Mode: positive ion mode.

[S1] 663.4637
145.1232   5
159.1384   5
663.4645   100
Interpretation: Ion C33H68NaO11+, likely [M+Na]+ of C33H68O11; structure open. Likely class: Organooxygen compounds. This ion alone may not settle the call. It comes off at 8.9 min.
Assigned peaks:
  m/z 145.1232 C8H17O2+
  m/z 159.1384 C9H19O2+
  m/z 663.4645 C33H68NaO11+ precursor

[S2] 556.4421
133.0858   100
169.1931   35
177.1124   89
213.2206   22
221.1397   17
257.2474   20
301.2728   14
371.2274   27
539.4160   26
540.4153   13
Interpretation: [M+NH4]+ of C28H58O9; a weak lead is Octaethylene glycol monododecyl ether, CCCCCCCCCCCCOCCOCCOCCOCCOCCOCCOCCOCCO or something close to it. Likely class: Organooxygen compounds. It comes off at 8.7 min.
Assigned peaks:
  m/z 133.0858 C6H13O3+
  m/z 169.1931 C12H25+
  m/z 177.1124 C8H17O4+
  m/z 213.2206 C14H29O+
  m/z 221.1397 C10H21O5+
  m/z 257.2474 C16H33O2+
  m/z 301.2728 C18H37O3+
  m/z 371.2274 C16H35O9+
  m/z 539.4160 C28H59O9+ (loss of NH3)
  m/z 540.4153 C27H58NO9+ (loss of CH4)
Chance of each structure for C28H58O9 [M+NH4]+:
  Octaethylene glycol monododecyl ether, CCCCCCCCCCCCOCCOCCOCCOCCOCCOCCOCCOCCO (60%)
  none of these (40%)

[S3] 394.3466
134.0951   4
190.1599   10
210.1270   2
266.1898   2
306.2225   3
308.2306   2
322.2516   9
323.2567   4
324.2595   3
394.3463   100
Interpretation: [M+H]+ of C28H43N; best candidate, uncertain: DODPA, CC(C)(C)CC(C)(C)c1ccc(Nc2ccc(C(C)(C)CC(C)(C)C)cc2)cc1. Likely class: Benzene and substituted derivatives. It comes off at 11.9 min.
Assigned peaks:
  m/z 134.0951 C9H12N+
  m/z 190.1599 C13H20N+
  m/z 210.1270 C15H16N+
  m/z 266.1898 C19H24N+
  m/z 322.2516 C23H32N+ (loss of C5H12)
  m/z 394.3463 C28H44N+ precursor
Chance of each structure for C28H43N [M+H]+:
  DODPA, CC(C)(C)CC(C)(C)c1ccc(Nc2ccc(C(C)(C)CC(C)(C)C)cc2)cc1 (55%)
  3,5-ditert-butyl-N-(3,5-ditert-butylphenyl)aniline, CC(C)(C)c1cc(Nc2cc(C(C)(C)C)cc(C(C)(C)C)c2)cc(C(C)(C)C)c1 (6%)
  CCCC(C)C(C)(C)c1ccc(Nc2ccc(C(C)(C)C(C)CCC)cc2)cc1 (4%)
  none of these (35%)

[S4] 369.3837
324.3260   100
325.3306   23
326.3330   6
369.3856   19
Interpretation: [M+H]+ of C23H48N2O; probably Stearamidopropyl dimethylamine, CCCCCCCCCCCCCCCCCC(=O)NCCCN(C)C or a near isomer. It comes off at 8.6 min.
Assigned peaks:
  m/z 324.3260 C21H42NO+ (loss of C2H7N)
  m/z 369.3856 C23H49N2O+ precursor
Chance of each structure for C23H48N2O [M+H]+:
  Stearamidopropyl dimethylamine, CCCCCCCCCCCCCCCCCC(=O)NCCCN(C)C (80%)
  none of these (20%)

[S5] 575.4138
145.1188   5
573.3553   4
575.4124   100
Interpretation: Ion formula C29H60NaO9+; adduct and structure open. This ion alone may not settle the call. It comes off at 8.9 min.

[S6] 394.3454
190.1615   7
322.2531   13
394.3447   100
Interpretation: [M+H]+ of C28H43N; a weak lead is DODPA, CC(C)(C)CC(C)(C)c1ccc(Nc2ccc(C(C)(C)CC(C)(C)C)cc2)cc1 or something close to it. This scan alone may not settle the call. It comes off at 11.9 min.
Assigned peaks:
  m/z 322.2531 C23H32N+ (loss of C5H12)
  m/z 394.3447 C28H44N+ precursor
Chance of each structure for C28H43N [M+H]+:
  DODPA, CC(C)(C)CC(C)(C)c1ccc(Nc2ccc(C(C)(C)CC(C)(C)C)cc2)cc1 (47%)
  CCCCCC(C)(C)c1ccc(Nc2ccc(C(C)(C)CCCCC)cc2)cc1 (4%)
  CCCCCC(C)(C)c1ccc(Nc2ccccc2C(C)(C)CCCCC)cc1 (3%)
  2,4-ditert-butyl-N-[4-(2-methylheptan-2-yl)phenyl]aniline, CCCCCC(C)(C)c1ccc(Nc2ccc(C(C)(C)C)cc2C(C)(C)C)cc1 (3%)
  none of these (43%)

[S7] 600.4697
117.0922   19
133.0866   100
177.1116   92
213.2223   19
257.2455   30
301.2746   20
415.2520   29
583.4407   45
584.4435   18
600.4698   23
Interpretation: [M+NH4]+ of C30H62O10; a weak lead is Polidocanol, CCCCCCCCCCCCOCCOCCOCCOCCOCCOCCOCCOCCOCCO or something close to it. Likely class: Organooxygen compounds. It comes off at 8.6 min.
Assigned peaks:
  m/z 117.0922 C6H13O2+
  m/z 133.0866 C6H13O3+
  m/z 177.1116 C8H17O4+
  m/z 213.2223 C14H29O+
  m/z 257.2455 C16H33O2+
  m/z 301.2746 C18H37O3+
  m/z 415.2520 C18H39O10+
  m/z 583.4407 C30H63O10+ (loss of NH3)
  m/z 600.4698 C30H66NO10+ precursor
Chance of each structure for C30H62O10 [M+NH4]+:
  Polidocanol, CCCCCCCCCCCCOCCOCCOCCOCCOCCOCCOCCOCCOCCO (58%)
  none of these (42%)

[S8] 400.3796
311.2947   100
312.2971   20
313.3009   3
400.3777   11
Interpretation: [M]+ of C24H50NO3; a weak lead is 2-hydroxyethyl-dimethyl-(2-octadecanoyloxyethyl)azanium, CCCCCCCCCCCCCCCCCC(=O)OCC[N+](C)(C)CCO or something close to it. It comes off at 9.1 min.
Assigned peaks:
  m/z 311.2947 C20H39O2+ (loss of C4H11NO)
  m/z 400.3777 C24H50NO3+ precursor
Chance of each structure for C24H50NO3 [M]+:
  2-hydroxyethyl-dimethyl-(2-octadecanoyloxyethyl)azanium, CCCCCCCCCCCCCCCCCC(=O)OCC[N+](C)(C)CCO (59%)
  none of these (41%)

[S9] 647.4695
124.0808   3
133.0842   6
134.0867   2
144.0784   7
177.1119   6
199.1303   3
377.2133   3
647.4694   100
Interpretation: Ion C33H68NaO10+, likely [M+Na]+ of C33H68O10; structure open. This scan alone may not settle the call. It comes off at 9.9 min.
Assigned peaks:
  m/z 133.0842 C6H13O3+
  m/z 177.1119 C8H17O4+
  m/z 199.1303 C9H20NaO3+
  m/z 377.2133 C16H34NaO8+
  m/z 647.4694 C33H68NaO10+ precursor
Chance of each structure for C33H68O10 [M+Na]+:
  CCCCCCCCCCCCCCCOCCOCCOCCOCCOCCOCCOCCOCCOCCO (15%)
  CCCCCCCCCCCCOCC(C)OCC(C)OCC(C)OCCOCCOCCOCCOCCOCCO (6%)
  CCCCCCCCCCCCCOCCOCCOCCOCCOCCOCCOCCOCCOCCOCC (5%)
  none of these (74%)

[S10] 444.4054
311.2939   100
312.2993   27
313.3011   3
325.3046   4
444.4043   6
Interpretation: Tentative composition C26H54NO4+. It comes off at 9.4 min.
Assigned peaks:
  m/z 311.2939 C20H39O2+
  m/z 444.4043 C26H54NO4+ precursor
Chance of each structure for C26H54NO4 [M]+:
  CCCCCCCCCCCCCCCCCC(=O)OCC[N+](C)(C)CCOCCO (in silico) (11%)
  none of these (89%)

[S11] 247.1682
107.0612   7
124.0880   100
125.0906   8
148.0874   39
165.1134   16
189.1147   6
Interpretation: Tentative composition C12H19N6+. It comes off at 14.2 min.
Assigned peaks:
  m/z 107.0612 C6H7N2+
  m/z 124.0880 C6H10N3+
  m/z 148.0874 C8H10N3+ (loss of C4H9N3)
  m/z 165.1134 C8H13N4+ (loss of C4H6N2)
  m/z 189.1147 C10H13N4+ (loss of C2H6N2)

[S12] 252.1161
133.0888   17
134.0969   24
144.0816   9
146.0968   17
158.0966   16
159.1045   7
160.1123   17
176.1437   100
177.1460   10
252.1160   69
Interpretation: Fragments with one fitting formula: 146.0968 C10H12N+. Tentative formulas, best first: C12H18N3OS+ (score 0.43, explains 92%). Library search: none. It comes off at 14.2 min.

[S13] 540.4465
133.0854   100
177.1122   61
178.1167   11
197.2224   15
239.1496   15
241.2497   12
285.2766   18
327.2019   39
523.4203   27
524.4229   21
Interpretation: Ion C28H62NO8+, likely [M+NH4]+ of C28H58O8; structure open. Likely class: Organooxygen compounds. This scan alone may not settle the call. It comes off at 9.6 min.
Assigned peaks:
  m/z 239.1496 C10H23O6+
  m/z 241.2497 C16H33O+
  m/z 285.2766 C18H37O2+
  m/z 327.2019 C14H31O8+
  m/z 523.4203 C28H59O8+ (loss of NH3)
Chance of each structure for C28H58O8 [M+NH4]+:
  CCCCCCCCCCCCCCOCCOCCOCCOCCOCCOCCOCCO (36%)
  none of these (64%)

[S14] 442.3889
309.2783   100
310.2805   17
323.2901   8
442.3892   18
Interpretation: Tentative composition C26H52NO4+. This scan alone may not settle the call. It comes off at 8.8 min.
Assigned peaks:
  m/z 309.2783 C20H37O2+
  m/z 442.3892 C26H52NO4+ precursor

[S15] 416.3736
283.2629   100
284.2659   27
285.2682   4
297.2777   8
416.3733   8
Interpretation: Tentative composition C24H50NO4+. It comes off at 8.6 min.
Assigned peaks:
  m/z 283.2629 C18H35O2+
  m/z 297.2777 C19H37O2+
  m/z 416.3733 C24H50NO4+ precursor

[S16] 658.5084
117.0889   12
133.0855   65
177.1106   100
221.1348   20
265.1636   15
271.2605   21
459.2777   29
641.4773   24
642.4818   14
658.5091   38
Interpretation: [M+NH4]+ of C33H68O11; a weak lead is C13-Alcohol-10-ethoxylate, CCCCCCCCCCCCCOCCOCCOCCOCCOCCOCCOCCOCCOCCOCCO or something close to it. Likely class: Organooxygen compounds. It comes off at 9.1 min.
Assigned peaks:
  m/z 133.0855 C6H13O3+
  m/z 177.1106 C8H17O4+
  m/z 221.1348 C17H17+
  m/z 265.1636 C12H25O6+
  m/z 271.2605 C17H35O2+
  m/z 459.2777 C20H43O11+
  m/z 641.4773 C33H69O11+ (loss of NH3)
  m/z 642.4818 C32H68NO11+ (loss of CH4)
  m/z 658.5091 C33H72NO11+ precursor
Chance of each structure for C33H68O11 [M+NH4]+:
  C13-Alcohol-10-ethoxylate, CCCCCCCCCCCCCOCCOCCOCCOCCOCCOCCOCCOCCOCCOCCO (40%)
  none of these (60%)

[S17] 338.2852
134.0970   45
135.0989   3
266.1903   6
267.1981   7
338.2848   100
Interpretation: [M+H]+ of C24H35N, probably CC(C)(C)CC(C)(C)c1ccc(Nc2ccc(C(C)(C)C)cc2)cc1. Likely class: Benzene and substituted derivatives. It comes off at 11.0 min.
Assigned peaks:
  m/z 134.0970 C9H12N+
  m/z 266.1903 C19H24N+ from *C(C)(C)c1ccc(Nc2ccc(C(C)(C)C)cc2)cc1
  m/z 338.2848 C24H36N+ precursor
Chance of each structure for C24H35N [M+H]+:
  CC(C)(C)CC(C)(C)c1ccc(Nc2ccc(C(C)(C)C)cc2)cc1 (75%)
  none of these (25%)

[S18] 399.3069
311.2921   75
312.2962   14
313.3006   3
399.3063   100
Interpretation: [M+Na]+ of C21H44O5; a weak lead is 2-[2-[2-(2-tridecan-7-yloxyethoxy)ethoxy]ethoxy]ethanol, CCCCCCC(CCCCCC)OCCOCCOCCOCCO or something close to it. Likely class: Organooxygen compounds. This ion alone may not settle the call. It comes off at 9.2 min.
Assigned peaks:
  m/z 311.2921 C20H39O2+ (loss of CH5NaO3)
  m/z 399.3063 C21H44NaO5+ precursor

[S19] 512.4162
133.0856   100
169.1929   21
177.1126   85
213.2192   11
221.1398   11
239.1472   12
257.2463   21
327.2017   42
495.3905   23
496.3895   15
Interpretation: [M+NH4]+ of C26H54O8; a weak lead is Dodecylheptaglycol, CCCCCCCCCCCCOCCOCCOCCOCCOCCOCCOCCO or something close to it. Likely class: Organooxygen compounds. It comes off at 8.7 min.
Assigned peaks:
  m/z 133.0856 C6H13O3+
  m/z 177.1126 C8H17O4+
  m/z 213.2192 C14H29O+
  m/z 221.1398 C10H21O5+
  m/z 239.1472 C10H23O6+
  m/z 257.2463 C16H33O2+
  m/z 327.2017 C14H31O8+
  m/z 495.3905 C26H55O8+ (loss of NH3)
  m/z 496.3895 C25H54NO8+ (loss of CH4)
Chance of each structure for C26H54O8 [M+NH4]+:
  Dodecylheptaglycol, CCCCCCCCCCCCOCCOCCOCCOCCOCCOCCOCCO (64%)
  none of these (36%)

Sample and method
Source given for the study: Homo sapiens
Mass spectrometer: maXis
Preparation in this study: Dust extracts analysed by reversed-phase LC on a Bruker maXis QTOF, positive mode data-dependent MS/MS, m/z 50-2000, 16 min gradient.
Health: no asthma
Material: child mattress dust
Data set: Mattress Dust
Tags: asthma
